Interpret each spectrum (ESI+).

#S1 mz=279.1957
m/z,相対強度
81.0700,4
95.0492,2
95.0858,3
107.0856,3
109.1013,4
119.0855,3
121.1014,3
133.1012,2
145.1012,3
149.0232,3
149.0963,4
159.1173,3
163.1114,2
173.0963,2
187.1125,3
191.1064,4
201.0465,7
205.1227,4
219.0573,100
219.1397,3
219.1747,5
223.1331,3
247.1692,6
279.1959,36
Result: Ion formula probably C17H27O3+. Retention time: 10.1 min.

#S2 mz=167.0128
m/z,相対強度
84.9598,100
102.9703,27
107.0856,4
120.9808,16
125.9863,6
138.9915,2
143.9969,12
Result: Reads as inorganic or metal-containing ion. Retention time: 9.2 min.

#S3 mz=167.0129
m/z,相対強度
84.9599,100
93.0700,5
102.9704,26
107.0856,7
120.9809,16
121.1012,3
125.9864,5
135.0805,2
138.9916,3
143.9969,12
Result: Reads as inorganic or metal-containing ion. Retention time: 9.3 min.

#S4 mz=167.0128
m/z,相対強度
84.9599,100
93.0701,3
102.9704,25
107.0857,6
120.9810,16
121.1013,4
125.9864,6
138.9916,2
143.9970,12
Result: Reads as inorganic or metal-containing ion. Retention time: 9.5 min.

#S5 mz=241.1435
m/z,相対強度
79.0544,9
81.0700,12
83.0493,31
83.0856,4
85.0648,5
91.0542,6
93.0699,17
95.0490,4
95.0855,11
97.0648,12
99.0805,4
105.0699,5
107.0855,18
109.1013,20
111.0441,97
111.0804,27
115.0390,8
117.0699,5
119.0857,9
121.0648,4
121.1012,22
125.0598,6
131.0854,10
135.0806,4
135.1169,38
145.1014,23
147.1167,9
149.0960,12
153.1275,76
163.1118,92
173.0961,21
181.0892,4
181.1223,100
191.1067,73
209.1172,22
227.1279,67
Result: Ion C13H21O4+, likely [M+H]+ of C13H20O4; structure open. Retention time: 9.1 min.
Ranked candidates for C13H20O4 [M+H]+: 0.09 methyl 7-(3-hydroxy-5-oxocyclopenten-1-yl)heptanoate, COC(=O)CCCCCCC1=CC(O)CC1=O; 0.09 methyl 7-(2,5-dioxocyclopentyl)heptanoate, COC(=O)CCCCCCC1C(=O)CCC1=O; 0.04 methyl 7-(2-methyl-5-oxo-2H-furan-4-yl)heptanoate, COC(=O)CCCCCCC1=CC(C)OC1=O; 0.04 methyl 7-(4-hydroxy-5-oxocyclopenten-1-yl)heptanoate, COC(=O)CCCCCCC1=CCC(O)C1=O; 0.74 not listed
Assigned peaks: 227.1279 C12H19O4+; 209.1172 C12H17O3+; 191.1067 C12H15O2+; 181.1223 C11H17O2+; 173.0961 C12H13O+; 163.1118 C11H15O+; 153.1275 C10H17O+; 149.0960 C10H13O+; 147.1167 C11H15+; 145.1014 C11H13+; 135.1169 C10H15+; 131.0854 C10H11+; 125.0598 C7H9O2+; 121.1012 C9H13+; 121.0648 C8H9O+; 119.0857 C9H11+; 117.0699 C9H9+; 115.0390 C5H7O3+; 111.0804 C7H11O+; 111.0441 C6H7O2+; 109.1013 C8H13+; 107.0855 C8H11+; 105.0699 C8H9+; 99.0805 C6H11O+; 97.0648 C6H9O+; 95.0855 C7H11+; 95.0490 C6H7O+; 93.0699 C7H9+; 91.0542 C7H7+; 85.0648 C5H9O+; 83.0856 C6H11+; 83.0493 C5H7O+; 81.0700 C6H9+; 79.0544 C6H7+

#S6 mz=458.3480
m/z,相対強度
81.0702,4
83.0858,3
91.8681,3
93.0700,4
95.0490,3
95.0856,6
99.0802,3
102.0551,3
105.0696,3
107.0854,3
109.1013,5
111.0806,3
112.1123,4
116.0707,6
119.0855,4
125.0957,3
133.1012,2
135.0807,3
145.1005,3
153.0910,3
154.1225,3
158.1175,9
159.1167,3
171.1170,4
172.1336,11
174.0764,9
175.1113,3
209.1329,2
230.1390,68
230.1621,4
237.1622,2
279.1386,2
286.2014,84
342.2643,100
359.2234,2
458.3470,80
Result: Ion formula probably C25H48NO6+. This scan alone may not settle the call. Retention time: 10.5 min.
Assigned peaks: 458.3470 precursor; 342.2643 C19H36NO4+; 286.2014 C15H28NO4+; 230.1390 C11H20NO4+; 174.0764 C7H12NO4+; 172.1336 C9H18NO2+; 171.1170 C13H15+; 158.1175 C8H16NO2+; 109.1013 C8H13+; 95.0856 C7H11+; 93.0700 C7H9+

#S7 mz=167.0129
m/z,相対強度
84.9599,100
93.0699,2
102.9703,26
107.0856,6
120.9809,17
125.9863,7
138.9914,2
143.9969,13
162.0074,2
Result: Reads as inorganic or metal-containing ion. Retention time: 9.4 min.

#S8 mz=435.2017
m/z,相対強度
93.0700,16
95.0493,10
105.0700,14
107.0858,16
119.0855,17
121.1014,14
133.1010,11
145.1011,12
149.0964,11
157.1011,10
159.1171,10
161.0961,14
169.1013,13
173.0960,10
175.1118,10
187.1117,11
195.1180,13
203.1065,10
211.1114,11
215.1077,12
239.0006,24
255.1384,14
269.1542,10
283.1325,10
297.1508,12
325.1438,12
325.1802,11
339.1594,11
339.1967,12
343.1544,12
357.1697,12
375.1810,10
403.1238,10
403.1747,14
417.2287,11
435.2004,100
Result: Ion formula probably C23H31O8+. Retention time: 9.1 min.
Assigned peaks: 435.2004 precursor; 403.1747 C22H27O7+; 375.1810 C21H27O6+; 357.1697 C21H25O5+; 343.1544 C20H23O5+; 339.1967 C22H27O3+; 339.1594 C21H23O4+; 325.1802 C21H25O3+; 325.1438 C20H21O4+; 283.1325 C18H19O3+; 269.1542 C18H21O2+; 255.1384 C17H19O2+; 215.1077 C14H15O2+; 211.1114 C15H15O+; 203.1065 C13H15O2+; 187.1117 C13H15O+; 175.1118 C12H15O+; 173.0960 C12H13O+; 169.1013 C13H13+; 161.0961 C11H13O+; 159.1171 C12H15+; 157.1011 C12H13+; 149.0964 C10H13O+; 145.1011 C11H13+; 133.1010 C10H13+; 121.1014 C9H13+; 119.0855 C9H11+; 107.0858 C8H11+; 105.0700 C8H9+; 95.0493 C6H7O+; 93.0700 C7H9+

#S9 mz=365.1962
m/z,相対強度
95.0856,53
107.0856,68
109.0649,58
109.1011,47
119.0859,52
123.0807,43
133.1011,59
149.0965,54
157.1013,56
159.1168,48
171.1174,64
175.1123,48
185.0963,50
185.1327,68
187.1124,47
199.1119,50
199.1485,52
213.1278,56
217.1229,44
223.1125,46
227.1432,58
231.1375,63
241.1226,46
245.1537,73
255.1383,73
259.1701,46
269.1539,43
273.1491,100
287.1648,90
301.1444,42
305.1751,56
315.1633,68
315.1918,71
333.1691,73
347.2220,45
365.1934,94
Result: Ion C20H29O6+, likely [M+H]+ of C20H28O6; structure open. Retention time: 9.6 min.
Assigned peaks: 365.1934 precursor; 333.1691 C19H25O5+; 305.1751 C18H25O4+; 301.1444 C18H21O4+; 287.1648 C18H23O3+; 273.1491 C17H21O3+; 269.1539 C18H21O2+; 259.1701 C17H23O2+; 255.1383 C17H19O2+; 245.1537 C16H21O2+; 231.1375 C15H19O2+; 227.1432 C16H19O+; 217.1229 C14H17O2+; 213.1278 C15H17O+; 199.1485 C15H19+; 199.1119 C14H15O+; 187.1124 C13H15O+; 185.1327 C14H17+; 185.0963 C13H13O+; 175.1123 C12H15O+; 171.1174 C13H15+; 159.1168 C12H15+; 157.1013 C12H13+; 149.0965 C10H13O+; 133.1011 C10H13+; 123.0807 C8H11O+; 119.0859 C9H11+; 109.1011 C8H13+; 109.0649 C7H9O+; 107.0856 C8H11+; 95.0856 C7H11+

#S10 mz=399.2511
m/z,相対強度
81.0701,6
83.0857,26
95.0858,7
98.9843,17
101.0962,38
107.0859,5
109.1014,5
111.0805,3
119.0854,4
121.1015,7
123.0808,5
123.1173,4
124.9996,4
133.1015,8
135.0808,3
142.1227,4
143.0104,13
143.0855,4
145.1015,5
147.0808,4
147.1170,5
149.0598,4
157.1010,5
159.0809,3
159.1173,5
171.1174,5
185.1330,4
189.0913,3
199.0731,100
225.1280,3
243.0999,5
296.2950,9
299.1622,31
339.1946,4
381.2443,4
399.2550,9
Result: [M+H]+ of C18H39O7P, probably Tri(butoxyethyl)phosphate, CCCCOCCOP(=O)(OCCOCCCC)OCCOCCCC. Class: Organic phosphoric acids and derivatives. Retention time: 10.5 min.
Ranked candidates for C18H39O7P [M+H]+: 0.87 Tri(butoxyethyl)phosphate, CCCCOCCOP(=O)(OCCOCCCC)OCCOCCCC; 0.13 not listed
Assigned peaks: 399.2550 precursor; 299.1622 C12H28O6P+; 243.0999 C8H20O6P+; 199.0731 C6H16O5P+; 185.1330 C14H17+; 171.1174 C13H15+; 159.1173 C12H15+; 157.1010 C12H13+; 147.1170 C11H15+; 147.0808 C10H11O+; 145.1015 C11H13+; 143.0855 C11H11+; 143.0104 C2H8O5P+; 133.1015 C10H13+; 123.0808 C8H11O+; 121.1015 C9H13+; 119.0854 C9H11+; 109.1014 C8H13+; 107.0859 C8H11+; 101.0962 C6H13O+; 98.9843 H4O4P+; 95.0858 C7H11+; 83.0857 C6H11+; 81.0701 C6H9+

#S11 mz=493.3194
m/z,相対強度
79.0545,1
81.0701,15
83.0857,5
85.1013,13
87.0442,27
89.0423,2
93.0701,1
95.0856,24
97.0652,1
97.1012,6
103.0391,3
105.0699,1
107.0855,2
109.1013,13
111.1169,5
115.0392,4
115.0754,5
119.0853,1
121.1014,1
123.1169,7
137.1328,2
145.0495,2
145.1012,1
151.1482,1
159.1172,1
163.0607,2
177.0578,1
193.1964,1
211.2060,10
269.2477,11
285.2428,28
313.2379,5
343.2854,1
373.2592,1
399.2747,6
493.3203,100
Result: Formula candidates: C25H49O7S+, score 0.78. If right, neutral C25H48O7S, [M+H]+. Assuming C25H49O7S+: fragment formulas: 399.2747 C22H39O6+, 373.2592 C20H37O6+, 343.2854 C20H39O4+, 313.2379 C18H33O4+, 285.2428 C17H33O3+, 269.2477 C17H33O2+, 211.2060 C14H27O+, 177.0578 C7H13O3S+, 163.0607 C6H11O5+, 159.1172 C12H15+, 145.1012 C11H13+, 145.0495 C6H9O4+, 137.1328 C10H17+, 123.1169 C9H15+, 121.1014 C9H13+, 119.0853 C9H11+, 115.0754 C6H11O2+, 115.0392 C5H7O3+, 111.1169 C8H15+, 109.1013 C8H13+, 107.0855 C8H11+, 105.0699 C8H9+, 103.0391 C4H7O3+, 97.1012 C7H13+, 97.0652 C6H9O+, 95.0856 C7H11+, 93.0701 C7H9+, 89.0423 C4H9S+, 87.0442 C4H7O2+, 85.1013 C6H13+, 83.0857 C6H11+, 81.0701 C6H9+, 79.0545 C6H7+. Retention time: 10.3 min.

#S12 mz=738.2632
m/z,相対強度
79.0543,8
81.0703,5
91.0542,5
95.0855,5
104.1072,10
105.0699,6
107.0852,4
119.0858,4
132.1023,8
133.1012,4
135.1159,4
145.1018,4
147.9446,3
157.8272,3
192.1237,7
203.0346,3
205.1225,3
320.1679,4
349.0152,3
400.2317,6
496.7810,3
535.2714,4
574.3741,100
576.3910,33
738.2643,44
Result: Fragments with one fitting formula: 132.1023 C6H14NO2+, 105.0699 C8H9+, 104.1072 C5H14NO+, 95.0855 C7H11+, 81.0703 C6H9+, 79.0543 C6H7+. Retention time: 10.6 min.

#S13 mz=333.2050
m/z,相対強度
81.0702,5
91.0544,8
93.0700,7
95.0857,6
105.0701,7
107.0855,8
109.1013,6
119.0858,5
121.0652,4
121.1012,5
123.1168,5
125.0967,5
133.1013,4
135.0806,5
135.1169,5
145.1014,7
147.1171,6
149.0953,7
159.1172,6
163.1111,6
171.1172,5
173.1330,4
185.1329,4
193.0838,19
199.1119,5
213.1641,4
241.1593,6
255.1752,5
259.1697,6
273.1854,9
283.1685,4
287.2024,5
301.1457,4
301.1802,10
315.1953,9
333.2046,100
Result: The ion is C20H29O4+. This scan alone may not settle the call. Retention time: 10.4 min.
Assigned peaks: 333.2046 precursor; 315.1953 C20H27O3+; 301.1802 C19H25O3+; 283.1685 C19H23O2+; 273.1854 C18H25O2+; 259.1697 C17H23O2+; 255.1752 C18H23O+; 241.1593 C17H21O+; 213.1641 C16H21+; 199.1119 C14H15O+; 185.1329 C14H17+; 173.1330 C13H17+; 171.1172 C13H15+; 163.1111 C11H15O+; 159.1172 C12H15+; 149.0953 C10H13O+; 147.1171 C11H15+; 145.1014 C11H13+; 135.1169 C10H15+; 135.0806 C9H11O+; 133.1013 C10H13+; 125.0967 C8H13O+; 123.1168 C9H15+; 121.1012 C9H13+; 121.0652 C8H9O+; 119.0858 C9H11+; 109.1013 C8H13+; 107.0855 C8H11+; 105.0701 C8H9+; 95.0857 C7H11+; 93.0700 C7H9+; 91.0544 C7H7+; 81.0702 C6H9+

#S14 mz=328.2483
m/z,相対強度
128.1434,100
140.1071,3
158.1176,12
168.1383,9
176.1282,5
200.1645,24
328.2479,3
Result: Tentatively CC(C)CC1NC(=O)CCCCCCCC(C)OC(=O)CC1O or a related isomer (C18H33NO4, [M+H]+). Retention time: 9.0 min.
Assigned peaks: 328.2479 precursor; 200.1645 C11H22NO2+; 176.1282 C8H18NO3+; 168.1383 C10H18NO+; 158.1176 C8H16NO2+; 128.1434 C8H18N+

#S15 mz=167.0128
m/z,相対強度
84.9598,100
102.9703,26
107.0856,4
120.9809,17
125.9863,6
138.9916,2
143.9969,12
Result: Reads as inorganic or metal-containing ion. Retention time: 9.1 min.

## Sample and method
Source given for the study: environmental samples
Acquired on: Q Exactive
Study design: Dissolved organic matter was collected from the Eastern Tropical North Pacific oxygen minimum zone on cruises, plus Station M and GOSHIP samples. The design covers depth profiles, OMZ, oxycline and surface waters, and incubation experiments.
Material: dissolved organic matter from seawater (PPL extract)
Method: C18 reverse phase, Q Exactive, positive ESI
Extract: solid phase extraction (PPL), methanol
Study: Lab ETNP 2017 and 2018
